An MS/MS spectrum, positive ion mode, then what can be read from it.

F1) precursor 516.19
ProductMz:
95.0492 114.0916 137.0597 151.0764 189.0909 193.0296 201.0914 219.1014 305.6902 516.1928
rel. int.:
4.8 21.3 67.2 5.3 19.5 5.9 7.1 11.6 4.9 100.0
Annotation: Fragments with one fitting formula: 114.0916 C6H12NO+, 95.0492 C6H7O+. No confident formula. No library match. Elutes at 2.2 min.

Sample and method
Organism: Euphorbiaceae
Instrument: Q-Exactive Plus
Preparation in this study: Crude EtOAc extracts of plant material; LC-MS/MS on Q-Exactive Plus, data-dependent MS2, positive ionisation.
Method: Q-Exactive Plus, ddMS2, positive mode
Setting: New Caledonia
Extract: ethyl acetate
Material: plant crude extract
Project: New Caledonian Euphorbiaceae part2
